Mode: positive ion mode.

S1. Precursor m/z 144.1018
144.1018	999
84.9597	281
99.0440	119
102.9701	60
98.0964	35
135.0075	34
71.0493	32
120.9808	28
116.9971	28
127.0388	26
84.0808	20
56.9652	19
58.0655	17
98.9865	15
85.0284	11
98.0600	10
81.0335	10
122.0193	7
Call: Tentative composition C7H14NO2+. Eluted at 0.3 min.

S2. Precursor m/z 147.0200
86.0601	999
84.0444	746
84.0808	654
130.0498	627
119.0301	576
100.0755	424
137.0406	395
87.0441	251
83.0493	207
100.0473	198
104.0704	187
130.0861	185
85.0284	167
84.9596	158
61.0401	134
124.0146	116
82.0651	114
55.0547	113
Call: Small ions: 87.0441 C4H7O2+, 85.0284 C4H5O2+, 84.0444 C4H6NO+, 83.0493 C5H7O+, 55.0547 C4H7+. Often a marker: 84.0444 (glutamate or glutamine fragment); isomers are possible. No confident formula. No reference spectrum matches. Eluted at 0.3 min.

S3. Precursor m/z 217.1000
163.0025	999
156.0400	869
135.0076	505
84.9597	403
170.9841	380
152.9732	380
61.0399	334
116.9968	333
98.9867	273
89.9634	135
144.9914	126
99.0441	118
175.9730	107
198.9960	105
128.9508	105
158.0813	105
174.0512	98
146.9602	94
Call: Small ions: 99.0441 C5H7O2+. No confident formula. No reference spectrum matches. Eluted at 0.3 min.

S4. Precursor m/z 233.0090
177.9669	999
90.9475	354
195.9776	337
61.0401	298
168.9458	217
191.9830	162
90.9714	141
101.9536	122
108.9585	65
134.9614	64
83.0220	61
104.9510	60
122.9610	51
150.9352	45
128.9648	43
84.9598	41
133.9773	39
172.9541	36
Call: Likely inorganic or metal-containing ion. Estimated probability 0.80. Eluted at 0.3 min.

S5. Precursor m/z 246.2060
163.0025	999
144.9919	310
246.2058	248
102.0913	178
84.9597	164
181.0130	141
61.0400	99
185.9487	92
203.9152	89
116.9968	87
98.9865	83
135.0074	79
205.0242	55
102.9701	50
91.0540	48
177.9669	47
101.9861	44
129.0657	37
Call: Tentative composition C13H28NO3+. Much of the strong signal is not assigned to this ion. Eluted at 0.4 min.

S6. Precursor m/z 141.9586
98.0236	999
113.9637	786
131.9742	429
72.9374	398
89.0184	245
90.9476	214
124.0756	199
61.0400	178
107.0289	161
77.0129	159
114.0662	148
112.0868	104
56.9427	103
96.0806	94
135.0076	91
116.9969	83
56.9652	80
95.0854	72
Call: Probably not a sample metabolite as such: iron adduct ion, FeC3H4NO2+. Estimated probability 0.95. Eluted at 0.9 min.

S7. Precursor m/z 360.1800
102.0913	999	C5H12NO+
123.1166	221	C9H15+
344.7953	62
61.0399	50
65.9477	48
Call: Tentative composition C20H26NO5+. Estimated probability 0.51. Eluted at 1.1 min.

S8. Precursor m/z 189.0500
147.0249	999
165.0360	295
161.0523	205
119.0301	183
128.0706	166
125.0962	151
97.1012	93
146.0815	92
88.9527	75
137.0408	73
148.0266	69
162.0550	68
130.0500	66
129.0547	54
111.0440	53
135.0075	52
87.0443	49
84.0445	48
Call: Small ions: 130.0500 C5H8NO3+, 111.0440 C6H7O2+. No confident formula. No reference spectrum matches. Eluted at 1.3 min.

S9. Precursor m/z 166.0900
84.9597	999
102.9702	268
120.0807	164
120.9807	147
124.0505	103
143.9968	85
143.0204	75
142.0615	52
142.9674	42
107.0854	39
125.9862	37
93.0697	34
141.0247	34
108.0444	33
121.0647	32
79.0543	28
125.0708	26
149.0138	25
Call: No confident formula. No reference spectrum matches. Eluted at 1.7 min.

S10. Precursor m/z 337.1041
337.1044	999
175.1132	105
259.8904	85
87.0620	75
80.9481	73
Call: Ion formula C18H18NaO5+; adduct and structure open. Another ion of the same compound would help confirm this. Eluted at 2.2 min.

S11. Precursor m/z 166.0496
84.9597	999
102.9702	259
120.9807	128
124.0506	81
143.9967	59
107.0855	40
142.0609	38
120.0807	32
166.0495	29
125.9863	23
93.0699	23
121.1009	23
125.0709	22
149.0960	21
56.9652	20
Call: Probably not a sample metabolite as such: calcium adduct ion, CaC2H12N3O3+. Estimated probability 0.59. Eluted at 2.2 min.

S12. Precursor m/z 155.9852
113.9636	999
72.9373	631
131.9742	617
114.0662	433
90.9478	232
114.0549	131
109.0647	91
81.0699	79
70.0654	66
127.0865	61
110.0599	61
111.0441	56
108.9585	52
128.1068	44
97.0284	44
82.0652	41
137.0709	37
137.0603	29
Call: Probably not a sample metabolite as such: iron adduct ion, FeC3H6N3O+. Estimated probability 0.97. Eluted at 2.3 min.

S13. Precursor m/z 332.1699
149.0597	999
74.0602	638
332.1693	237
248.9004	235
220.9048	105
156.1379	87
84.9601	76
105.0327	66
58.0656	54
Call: Tentative formulas, best first: C15H26NO7+ 0.81. Under C15H26NO7+: fragments: 156.1379 C9H18NO+, 149.0597 C9H9O2+, 105.0327 C7H5O+. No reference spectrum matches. Eluted at 2.5 min.

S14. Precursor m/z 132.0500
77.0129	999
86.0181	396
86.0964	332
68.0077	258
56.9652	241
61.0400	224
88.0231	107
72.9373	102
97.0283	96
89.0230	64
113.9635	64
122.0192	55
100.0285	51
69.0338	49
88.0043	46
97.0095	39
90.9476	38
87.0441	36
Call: No confident formula. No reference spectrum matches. Eluted at 2.5 min.

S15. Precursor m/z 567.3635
202.1071	999	C9H16NO4+
567.3626	482	precursor
485.2843	225	C24H41N2O8+ (C6H10 lost)
84.0810	106	C5H10N+
123.1170	104	C9H15+
145.0491	90	C6H9O4+
273.8497	58
153.9378	52
75.0777	51
61.9760	40
Call: Ion C30H51N2O8+, likely [M+H]+ of C30H50N2O8; structure open. Estimated probability 0.86. Eluted at 2.6 min.

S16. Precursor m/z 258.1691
123.1168	999	C9H15+
81.0700	352	C6H9+
102.0914	133
258.1705	80	precursor
95.0856	52	C7H11+
124.1203	41
193.1374	37
154.9714	35
202.1077	32
67.0546	32
177.0286	28
57.0705	27
58.0656	26
61.0401	25
203.8192	25
184.0523	25
84.0809	25
170.0462	24
Call: Ion C13H24NO4+, likely [M+NH4]+ of C13H20O4; structure open. Estimated probability 0.80. Eluted at 2.6 min.

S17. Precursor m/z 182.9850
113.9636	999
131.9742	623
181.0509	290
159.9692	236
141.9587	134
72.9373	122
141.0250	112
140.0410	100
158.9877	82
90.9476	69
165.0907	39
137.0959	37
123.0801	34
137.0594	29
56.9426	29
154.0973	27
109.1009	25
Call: Likely inorganic or metal-containing ion. Estimated probability 0.80. Eluted at 2.8 min.

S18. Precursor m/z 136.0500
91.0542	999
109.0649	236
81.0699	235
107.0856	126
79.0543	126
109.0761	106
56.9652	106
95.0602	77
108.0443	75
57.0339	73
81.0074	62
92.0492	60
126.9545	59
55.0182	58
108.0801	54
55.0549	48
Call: Small ions: 108.0443 C6H6NO+, 92.0492 C6H6N+, 91.0542 C7H7+, 81.0699 C6H9+, 79.0543 C6H7+, 57.0339 C3H5O+, 55.0182 C3H3O+. Often a marker: 91.0542 (benzyl or tropylium); isomers are possible. No confident formula. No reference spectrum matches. Eluted at 2.9 min.

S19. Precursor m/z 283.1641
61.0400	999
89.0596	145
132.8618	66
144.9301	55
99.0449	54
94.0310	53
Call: Small ions: 89.0596 C4H9O2+. Tentative formulas, best first: C14H23N2O4+ 0.22. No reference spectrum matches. Eluted at 2.9 min.

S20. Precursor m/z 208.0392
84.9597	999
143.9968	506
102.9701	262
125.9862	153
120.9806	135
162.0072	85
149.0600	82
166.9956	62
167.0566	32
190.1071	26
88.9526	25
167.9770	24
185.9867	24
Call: Probably not a sample metabolite as such: calcium adduct ion, CaC7H10N3O2+. Estimated probability 0.80. Eluted at 2.9 min.

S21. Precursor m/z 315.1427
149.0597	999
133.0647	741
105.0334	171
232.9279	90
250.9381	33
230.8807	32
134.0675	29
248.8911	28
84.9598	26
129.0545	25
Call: Tentative formulas, best first: C15H23O7+ 0.56. The first would be C15H22O7 as [M+H]+. Under C15H23O7+: fragments: 149.0597 C9H9O2+, 133.0647 C9H9O+, 105.0334 C7H5O+. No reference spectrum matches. Eluted at 3.0 min.

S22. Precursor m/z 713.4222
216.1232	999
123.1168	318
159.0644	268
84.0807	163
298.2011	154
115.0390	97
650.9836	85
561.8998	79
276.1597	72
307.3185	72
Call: Small ions: 123.1168 C9H15+, 115.0390 C5H7O3+, 84.0807 C5H10N+. Often a marker: 84.0807 (lysine or pipecolate immonium); isomers are possible. Tentative formulas, best first: C36H61N2O12+ 0.09. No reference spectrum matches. Eluted at 3.2 min.

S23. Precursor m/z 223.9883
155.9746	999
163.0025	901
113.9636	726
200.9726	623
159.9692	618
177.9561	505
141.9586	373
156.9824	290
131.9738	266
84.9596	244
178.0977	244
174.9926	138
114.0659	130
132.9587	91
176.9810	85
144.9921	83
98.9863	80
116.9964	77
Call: Likely inorganic or metal-containing ion. Estimated probability 0.80. Eluted at 3.2 min.

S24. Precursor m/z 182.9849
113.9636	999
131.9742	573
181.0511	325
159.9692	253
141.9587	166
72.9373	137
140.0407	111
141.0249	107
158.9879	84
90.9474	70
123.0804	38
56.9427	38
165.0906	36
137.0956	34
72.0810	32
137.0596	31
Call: Likely inorganic or metal-containing ion. Estimated probability 0.80. Eluted at 3.3 min.

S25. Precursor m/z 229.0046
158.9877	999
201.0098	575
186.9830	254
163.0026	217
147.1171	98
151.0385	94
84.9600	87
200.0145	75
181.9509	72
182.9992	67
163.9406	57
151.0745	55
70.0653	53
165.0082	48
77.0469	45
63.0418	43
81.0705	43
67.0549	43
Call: Losses from the precursor: CO to 201.0098. No confident formula. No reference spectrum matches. Eluted at 3.4 min.

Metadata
Instrument: Q Exactive
Study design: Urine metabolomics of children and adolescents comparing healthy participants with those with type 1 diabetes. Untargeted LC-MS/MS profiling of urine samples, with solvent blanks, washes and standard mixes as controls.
Method: C18 RP-UHPLC positive mode, Q Exactive
Run type: blank
Dataset: SEED Grants - - Urine
Repository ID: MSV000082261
